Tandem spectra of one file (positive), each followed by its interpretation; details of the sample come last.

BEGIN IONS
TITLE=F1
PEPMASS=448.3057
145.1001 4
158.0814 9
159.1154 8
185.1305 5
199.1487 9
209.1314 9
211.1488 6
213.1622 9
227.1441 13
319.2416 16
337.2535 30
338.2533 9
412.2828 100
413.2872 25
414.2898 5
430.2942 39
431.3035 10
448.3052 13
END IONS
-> [M+H-H2O]+ of C26H43NO6; best candidate, uncertain: glycocholic acid, CC(CCC(=O)NCC(=O)O)C1CCC2C3C(O)CC4CC(O)CCC4(C)C3CC(O)C12C. (p = 0.63). It comes off at 4.4 min.
Peak formulas, by exact mass: 145.1001: C11H13+; 158.0814: C7H12NO3+; 209.1314: C16H17+; 213.1622: C16H21+; 319.2416: C24H31+; 412.2828: C26H38NO3+ (2 H2O lost); 430.2942: C26H40NO4+ (H2O lost); 448.3052: C26H42NO5+ precursor
Structure candidates, most likely first: glycocholic acid, CC(CCC(=O)NCC(=O)O)C1CCC2C3C(O)CC4CC(O)CCC4(C)C3CC(O)C12C as [M+H-H2O]+: 63%; 7-oxo-glycolithocholate, CC(CCC(=O)NCC(=O)O)C1CCC2C3C(=O)CC4CC(O)CCC4(C)C3CCC12C as [M+H]+: 7%; other: 30%

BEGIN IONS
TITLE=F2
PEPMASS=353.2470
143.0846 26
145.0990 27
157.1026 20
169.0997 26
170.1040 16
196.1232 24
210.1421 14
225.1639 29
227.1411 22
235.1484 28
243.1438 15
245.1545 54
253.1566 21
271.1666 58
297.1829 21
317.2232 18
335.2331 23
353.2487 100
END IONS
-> Ion formula C24H33O2+; adduct and structure open. A better scan would help confirm this. It comes off at 4.5 min.

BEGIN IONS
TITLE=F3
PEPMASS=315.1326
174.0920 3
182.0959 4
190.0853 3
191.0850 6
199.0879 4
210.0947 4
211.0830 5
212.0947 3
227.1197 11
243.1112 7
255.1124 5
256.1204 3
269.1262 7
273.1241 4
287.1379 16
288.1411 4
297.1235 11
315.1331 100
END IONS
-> Best ion formula, uncertain: C17H19N2O4+. (p = 0.55). It comes off at 4.2 min.
Peak formulas, by exact mass: 182.0959: C13H12N+; 190.0853: C11H12NO2+; 191.0850: C15H11+; 211.0830: C10H13NO4+•; 212.0947: C13H12N2O+•; 243.1112: C14H15N2O2+ (C3H4O2 lost); 255.1124: C15H15N2O2+ (C2H4O2 lost); 256.1204: C15H16N2O2+•; 287.1379: C16H19N2O3+ (CO lost); 297.1235: C17H17N2O3+ (H2O lost); 315.1331: C17H19N2O4+ precursor

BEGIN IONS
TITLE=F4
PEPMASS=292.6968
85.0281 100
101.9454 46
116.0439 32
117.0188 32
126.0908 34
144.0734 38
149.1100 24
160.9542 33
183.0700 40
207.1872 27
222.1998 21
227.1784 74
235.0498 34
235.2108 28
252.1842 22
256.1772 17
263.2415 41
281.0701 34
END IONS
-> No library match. No formula scored well. Low-mass fragments fit 85.0281 C4H5O2+. It comes off at 4.3 min.

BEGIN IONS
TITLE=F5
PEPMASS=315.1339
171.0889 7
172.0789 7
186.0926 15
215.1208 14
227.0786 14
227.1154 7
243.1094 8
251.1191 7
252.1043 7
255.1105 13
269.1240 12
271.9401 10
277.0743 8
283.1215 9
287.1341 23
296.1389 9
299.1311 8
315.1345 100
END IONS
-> Best ion formula, uncertain: C17H19N2O4+. It comes off at 4.0 min.

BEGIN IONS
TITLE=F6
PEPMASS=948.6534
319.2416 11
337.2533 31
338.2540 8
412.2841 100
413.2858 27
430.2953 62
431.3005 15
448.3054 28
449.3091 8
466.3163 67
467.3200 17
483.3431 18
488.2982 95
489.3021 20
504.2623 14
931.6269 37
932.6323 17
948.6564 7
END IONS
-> Tentatively glycocholic acid, CC(CCC(=O)NCC(=O)O)C1CCC2C3C(O)CC4CC(O)CCC4(C)C3CC(O)C12C or a related isomer (C26H43NO6, [2M+NH4]+). This ion alone may not settle the call. (p = 0.50). It comes off at 4.4 min.
Peak formulas, by exact mass: 319.2416: C24H31+; 337.2533: C24H33O+; 412.2841: C26H38NO3+; 430.2953: C26H40NO4+; 448.3054: C26H42NO5+; 466.3163: C26H44NO6+; 488.2982: C28H42NO6+; 504.2623: C33H34N3O2+; 931.6269: C52H87N2O12+ (NH3 lost); 948.6564: C52H90N3O12+ precursor

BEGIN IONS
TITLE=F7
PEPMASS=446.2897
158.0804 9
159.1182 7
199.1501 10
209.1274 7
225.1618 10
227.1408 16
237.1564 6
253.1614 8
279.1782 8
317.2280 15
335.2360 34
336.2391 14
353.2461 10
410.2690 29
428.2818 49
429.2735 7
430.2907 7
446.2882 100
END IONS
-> Ion formula C26H40NO5+; adduct and structure open. A better scan would help confirm this. It comes off at 4.1 min.

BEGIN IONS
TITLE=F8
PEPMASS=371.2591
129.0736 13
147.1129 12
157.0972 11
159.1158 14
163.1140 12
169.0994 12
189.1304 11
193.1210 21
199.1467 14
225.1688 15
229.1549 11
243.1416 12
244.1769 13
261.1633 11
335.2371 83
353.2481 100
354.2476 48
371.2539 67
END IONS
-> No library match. No formula scored well. Precursor loses H2O to 353.2481, 2 H2O to 335.2371. Low-mass fragments fit 159.1158 C12H15+. It comes off at 4.5 min.

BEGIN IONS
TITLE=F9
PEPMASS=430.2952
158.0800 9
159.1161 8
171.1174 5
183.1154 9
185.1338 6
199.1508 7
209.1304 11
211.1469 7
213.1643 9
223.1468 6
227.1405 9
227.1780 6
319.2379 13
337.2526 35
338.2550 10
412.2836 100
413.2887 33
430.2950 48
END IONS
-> Likely glycocholic acid, CC(CCC(=O)NCC(=O)O)C1CCC2C3C(O)CC4CC(O)CCC4(C)C3CC(O)C12C (C26H43NO6, [M+H-2H2O]+). Class: Steroids and steroid derivatives. (p = 0.75). It comes off at 4.4 min.
Peak formulas, by exact mass: 158.0800: C7H12NO3+ (*C(C)CCC(=O)NCC(=O)O); 159.1161: C12H15+; 183.1154: C14H15+; 211.1469: C16H19+; 213.1643: C16H21+; 223.1468: C17H19+; 227.1780: C17H23+; 337.2526: C24H33O+ (C2H7NO3 lost); 412.2836: C26H38NO3+ (H2O lost); 430.2950: C26H40NO4+ precursor
Structure candidates for C26H43NO6 [M+H-2H2O]+, most likely first: glycocholic acid, CC(CCC(=O)NCC(=O)O)C1CCC2C3C(O)CC4CC(O)CCC4(C)C3CC(O)C12C: 75%; CC(CCC(=O)NCC(=O)O)C1CCC2C3(O)CCC4CC(O)CCC4(C)C3CC(O)C12C: 3%; other: 22%

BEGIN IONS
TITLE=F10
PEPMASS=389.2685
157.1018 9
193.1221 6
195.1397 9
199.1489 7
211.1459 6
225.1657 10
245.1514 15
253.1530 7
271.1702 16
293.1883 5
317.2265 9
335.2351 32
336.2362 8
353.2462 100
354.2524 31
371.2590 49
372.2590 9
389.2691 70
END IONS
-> Ion formula C24H37O4+; adduct and structure open. A better scan would help confirm this. (p = 0.98). It comes off at 4.5 min.
Peak formulas, by exact mass: 193.1221: C12H17O2+; 293.1883: C21H25O+ (C3H12O3 lost); 317.2265: C24H29+ (H8O4 lost); 335.2351: C24H31O+ (3 H2O lost); 353.2462: C24H33O2+ (2 H2O lost); 371.2590: C24H35O3+ (H2O lost); 389.2691: C24H37O4+ precursor
Structure candidates, most likely first: 3,12-Diketocholanic acid, CC(CCC(=O)O)C1CCC2C3CCC4CC(=O)CCC4(C)C3CC(=O)C12C as [M+H]+: 23%; 1beta-Hydroxycholic acid, CC(CCC(=O)O)C1CCC2C3C(O)CC4CC(O)CC(O)C4(C)C3CC(O)C12C as [M+H-2H2O]+: 5%; other: 72%

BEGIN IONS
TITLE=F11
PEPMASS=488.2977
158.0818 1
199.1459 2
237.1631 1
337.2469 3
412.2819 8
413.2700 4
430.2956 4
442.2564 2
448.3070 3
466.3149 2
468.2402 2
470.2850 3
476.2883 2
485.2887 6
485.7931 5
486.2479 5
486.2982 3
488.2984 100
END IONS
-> Likely glycocholic acid, CC(CCC(=O)NCC(=O)O)C1CCC2C3C(O)CC4CC(O)CCC4(C)C3CC(O)C12C or a close isomer (C26H43NO6, [M+Na]+). It comes off at 4.4 min.

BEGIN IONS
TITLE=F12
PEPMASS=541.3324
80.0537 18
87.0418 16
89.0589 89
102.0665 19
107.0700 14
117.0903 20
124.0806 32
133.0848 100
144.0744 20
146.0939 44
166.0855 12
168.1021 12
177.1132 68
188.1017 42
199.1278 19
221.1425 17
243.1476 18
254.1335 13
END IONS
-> Best ion formula, uncertain: C27H50NaO9+. The call may need more than this one scan. It comes off at 4.0 min.

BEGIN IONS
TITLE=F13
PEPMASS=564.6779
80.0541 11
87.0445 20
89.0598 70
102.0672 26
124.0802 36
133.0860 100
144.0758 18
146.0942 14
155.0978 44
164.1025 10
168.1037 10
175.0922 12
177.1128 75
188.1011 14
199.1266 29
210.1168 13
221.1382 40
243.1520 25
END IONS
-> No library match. No formula scored well. Low-mass fragments fit 144.0758 C5H10N3O2+, 133.0860 C6H13O3+, 89.0598 C4H9O2+, 87.0445 C4H7O2+. It comes off at 4.0 min.

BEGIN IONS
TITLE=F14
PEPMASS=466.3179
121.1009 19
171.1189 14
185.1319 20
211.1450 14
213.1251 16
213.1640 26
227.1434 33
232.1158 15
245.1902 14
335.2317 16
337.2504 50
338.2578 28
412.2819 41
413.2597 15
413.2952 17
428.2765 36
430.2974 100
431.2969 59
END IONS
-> Best ion formula, uncertain: C26H44NO6+. It comes off at 4.3 min.

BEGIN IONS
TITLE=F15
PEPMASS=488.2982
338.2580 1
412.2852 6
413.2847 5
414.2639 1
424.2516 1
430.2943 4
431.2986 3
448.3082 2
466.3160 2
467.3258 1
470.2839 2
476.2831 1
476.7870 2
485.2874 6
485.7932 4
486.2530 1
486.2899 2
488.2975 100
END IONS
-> Likely glycocholic acid, CC(CCC(=O)NCC(=O)O)C1CCC2C3C(O)CC4CC(O)CCC4(C)C3CC(O)C12C or a close isomer (C26H43NO6, [M+Na]+). It comes off at 4.4 min.

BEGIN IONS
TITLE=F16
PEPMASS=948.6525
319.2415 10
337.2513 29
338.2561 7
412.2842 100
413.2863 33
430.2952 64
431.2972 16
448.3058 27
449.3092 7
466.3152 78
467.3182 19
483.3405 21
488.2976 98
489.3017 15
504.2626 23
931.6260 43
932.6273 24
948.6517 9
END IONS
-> Tentatively glycocholic acid, CC(CCC(=O)NCC(=O)O)C1CCC2C3C(O)CC4CC(O)CCC4(C)C3CC(O)C12C or a related isomer (C26H43NO6, [2M+NH4]+). This ion alone may not settle the call. (p = 0.51). It comes off at 4.4 min.
Peak formulas, by exact mass: 319.2415: C24H31+; 337.2513: C24H33O+; 412.2842: C26H38NO3+; 430.2952: C26H40NO4+; 448.3058: C26H42NO5+; 466.3152: C26H44NO6+; 483.3405: C26H47N2O6+; 504.2626: C33H34N3O2+; 931.6260: C52H87N2O12+ (NH3 lost); 932.6273: C52H88N2O12+•; 948.6517: C52H90N3O12+ precursor

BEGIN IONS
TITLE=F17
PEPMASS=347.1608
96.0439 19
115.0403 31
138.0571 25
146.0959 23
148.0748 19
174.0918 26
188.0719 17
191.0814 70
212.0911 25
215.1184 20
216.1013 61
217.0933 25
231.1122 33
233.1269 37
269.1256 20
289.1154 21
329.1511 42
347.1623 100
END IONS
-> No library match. No formula scored well. Precursor loses H2O to 329.1511, C5H8O4 to 215.1184. Low-mass fragments fit 146.0959 C10H12N+. It comes off at 4.0 min.

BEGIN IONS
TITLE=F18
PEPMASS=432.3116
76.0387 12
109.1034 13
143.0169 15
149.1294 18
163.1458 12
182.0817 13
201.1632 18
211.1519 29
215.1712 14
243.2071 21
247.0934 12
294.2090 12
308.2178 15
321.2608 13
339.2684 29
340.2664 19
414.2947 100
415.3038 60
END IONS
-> Ion formula C26H42NO4+; adduct and structure open. Much of the strong signal is not assigned to this ion. It comes off at 4.2 min.

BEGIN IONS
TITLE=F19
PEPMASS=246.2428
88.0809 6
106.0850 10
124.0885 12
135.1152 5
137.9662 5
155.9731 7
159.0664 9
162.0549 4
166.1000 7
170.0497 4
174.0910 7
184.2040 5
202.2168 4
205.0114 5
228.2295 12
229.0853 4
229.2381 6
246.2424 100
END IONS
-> Ion formula C14H32NO2+; adduct and structure open. A better scan would help confirm this. It comes off at 4.4 min.

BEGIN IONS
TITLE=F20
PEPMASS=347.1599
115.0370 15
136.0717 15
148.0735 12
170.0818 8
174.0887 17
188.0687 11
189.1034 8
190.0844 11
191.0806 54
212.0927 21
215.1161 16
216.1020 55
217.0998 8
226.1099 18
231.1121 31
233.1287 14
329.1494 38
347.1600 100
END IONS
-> Best ion formula, uncertain: C18H23N2O5+. (p = 0.75). It comes off at 3.9 min.
Peak formulas, by exact mass: 191.0806: C10H11N2O2+; 212.0927: C13H12N2O+•; 216.1020: C13H14NO2+; 217.0998: C17H13+; 226.1099: C14H14N2O+•; 231.1121: C13H15N2O2+; 233.1287: C13H17N2O2+; 329.1494: C18H21N2O4+ (H2O lost); 347.1600: C18H23N2O5+ precursor

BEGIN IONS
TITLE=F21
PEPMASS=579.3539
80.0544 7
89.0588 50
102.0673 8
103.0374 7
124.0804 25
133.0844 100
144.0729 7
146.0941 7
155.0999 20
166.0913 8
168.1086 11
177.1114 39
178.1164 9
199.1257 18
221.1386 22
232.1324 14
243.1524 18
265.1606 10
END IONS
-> Best ion formula, uncertain: C32H51O9+. A better scan would help confirm this. Much of the strong signal is not assigned to this ion. It comes off at 4.0 min.

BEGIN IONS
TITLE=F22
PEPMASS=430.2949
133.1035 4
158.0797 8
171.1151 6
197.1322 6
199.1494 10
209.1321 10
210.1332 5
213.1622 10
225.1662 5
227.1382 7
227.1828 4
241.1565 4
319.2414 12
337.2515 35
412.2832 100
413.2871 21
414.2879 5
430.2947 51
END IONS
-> Likely glycocholic acid, CC(CCC(=O)NCC(=O)O)C1CCC2C3C(O)CC4CC(O)CCC4(C)C3CC(O)C12C (C26H43NO6, [M+H-2H2O]+). (p = 0.84). It comes off at 4.4 min.
Peak formulas, by exact mass: 158.0797: C7H12NO3+ (*C(C)CCC(=O)NCC(=O)O); 197.1322: C15H17+; 209.1321: C16H17+; 213.1622: C16H21+; 319.2414: C24H31+; 337.2515: C24H33O+ (C2H7NO3 lost); 412.2832: C26H38NO3+ (H2O lost); 430.2947: C26H40NO4+ precursor
Structure candidates for C26H43NO6 [M+H-2H2O]+, most likely first: glycocholic acid, CC(CCC(=O)NCC(=O)O)C1CCC2C3C(O)CC4CC(O)CCC4(C)C3CC(O)C12C: 84%; other: 16%

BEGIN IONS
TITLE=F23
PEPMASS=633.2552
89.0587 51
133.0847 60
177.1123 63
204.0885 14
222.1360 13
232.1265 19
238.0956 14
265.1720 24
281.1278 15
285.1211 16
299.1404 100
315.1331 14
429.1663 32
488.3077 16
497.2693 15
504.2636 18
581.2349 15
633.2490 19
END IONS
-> Best ion formula, uncertain: C33H37N4O9+. The call may need more than this one scan. (p = 0.60). It comes off at 4.4 min.
Peak formulas, by exact mass: 204.0885: C11H12N2O2+•; 222.1360: C12H18N2O2+•; 238.0956: C14H12N3O+; 281.1278: C17H17N2O2+; 285.1211: C16H17N2O3+; 299.1404: C20H17N3+•; 315.1331: C17H19N2O4+; 633.2490: C33H37N4O9+ precursor

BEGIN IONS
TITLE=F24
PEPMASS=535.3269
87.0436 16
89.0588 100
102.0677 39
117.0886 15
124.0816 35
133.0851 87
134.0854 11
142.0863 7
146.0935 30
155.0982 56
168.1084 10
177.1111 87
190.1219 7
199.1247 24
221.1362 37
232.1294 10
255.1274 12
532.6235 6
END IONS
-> Best ion formula, uncertain: C30H47O8+. A better scan would help confirm this. (p = 0.81). It comes off at 4.0 min.
Peak formulas, by exact mass: 87.0436: C4H7O2+

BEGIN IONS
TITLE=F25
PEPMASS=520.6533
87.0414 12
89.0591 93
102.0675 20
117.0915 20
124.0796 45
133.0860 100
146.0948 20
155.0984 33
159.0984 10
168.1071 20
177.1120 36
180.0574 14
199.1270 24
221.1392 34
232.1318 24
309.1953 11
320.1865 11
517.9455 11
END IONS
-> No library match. No formula scored well. Low-mass fragments fit 133.0860 C6H13O3+, 117.0915 C6H13O2+, 89.0591 C4H9O2+. It comes off at 4.0 min.

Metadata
Organism: Homo sapiens
MS platform: maXis impact HD
Method: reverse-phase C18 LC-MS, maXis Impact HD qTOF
Material: stool (fecal swab)
Extract: 90% ethanol-water
Project: American Gut Phase 1 - Metabolomics
Accession: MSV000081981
